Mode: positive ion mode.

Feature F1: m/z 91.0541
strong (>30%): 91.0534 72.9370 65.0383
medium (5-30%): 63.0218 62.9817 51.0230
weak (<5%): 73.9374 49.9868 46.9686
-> Precursor loses C2H4 to 63.0218. Low-mass fragments fit 65.0383 C5H5+, 51.0230 C4H3+.

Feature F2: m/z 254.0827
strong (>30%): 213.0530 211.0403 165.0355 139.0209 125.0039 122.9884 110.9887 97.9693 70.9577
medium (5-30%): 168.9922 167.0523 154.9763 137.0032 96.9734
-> Reads as iron adduct ion (FeC11H20NO2+).

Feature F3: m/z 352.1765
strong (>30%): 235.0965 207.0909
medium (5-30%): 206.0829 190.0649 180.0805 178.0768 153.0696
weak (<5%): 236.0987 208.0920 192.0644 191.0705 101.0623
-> [M+H]+ of C19H21N5O2, probably CC(C)C(NCc1ccc(-c2ccccc2-c2nn[nH]n2)cc1)C(=O)O. Likely class: Carboxylic acids and derivatives.
Peak assignments: 153.0696: C12H9+; 180.0805: C13H10N+; 190.0649: C14H8N+; 207.0909: C14H11N2+; 235.0965: C14H11N4+ (*Cc1ccc(-c2ccccc2-c2nn[nH]n2)cc1)
Candidates for C19H21N5O2 [M+H]+, with the chance of each: CC(C)C(NCc1ccc(-c2ccccc2-c2nn[nH]n2)cc1)C(=O)O, p=74%; other, p=26%

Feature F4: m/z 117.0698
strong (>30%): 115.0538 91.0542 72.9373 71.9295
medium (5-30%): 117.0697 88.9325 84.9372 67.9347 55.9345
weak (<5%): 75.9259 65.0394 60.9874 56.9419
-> Ion formula probably C9H9+. This spectrum alone may not be enough to confirm it. Some main peaks are unassigned, so the spectrum may be mixed.

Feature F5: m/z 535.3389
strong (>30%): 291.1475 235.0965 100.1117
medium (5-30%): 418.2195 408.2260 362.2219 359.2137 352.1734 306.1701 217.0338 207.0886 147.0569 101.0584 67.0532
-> Low-mass fragments fit 100.1117 C6H14N+.

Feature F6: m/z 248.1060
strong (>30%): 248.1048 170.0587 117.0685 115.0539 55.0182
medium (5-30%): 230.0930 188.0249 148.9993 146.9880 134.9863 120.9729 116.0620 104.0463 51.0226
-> Precursor loses C6H6 to 170.0587. Low-mass fragments fit 115.0539 C9H7+, 55.0182 C3H3O+, 51.0226 C4H3+.

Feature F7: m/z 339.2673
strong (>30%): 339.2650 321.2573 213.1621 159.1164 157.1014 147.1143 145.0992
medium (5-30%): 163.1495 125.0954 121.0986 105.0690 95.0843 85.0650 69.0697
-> Precursor loses H2O to 321.2573. Low-mass fragments fit 159.1164 C12H15+, 157.1014 C12H13+, 85.0650 C5H9O+, 69.0697 C5H9+.

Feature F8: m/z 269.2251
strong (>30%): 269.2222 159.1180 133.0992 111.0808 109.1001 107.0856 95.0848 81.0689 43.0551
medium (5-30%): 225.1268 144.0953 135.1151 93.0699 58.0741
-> Low-mass fragments fit 107.0856 C8H11+, 95.0848 C7H11+, 93.0699 C7H9+.

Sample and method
Organism: Homo sapiens
MS platform: 6545 Q-TOF LC/MS
Study: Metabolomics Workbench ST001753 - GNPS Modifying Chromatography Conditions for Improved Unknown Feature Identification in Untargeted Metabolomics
Keywords: GNPS
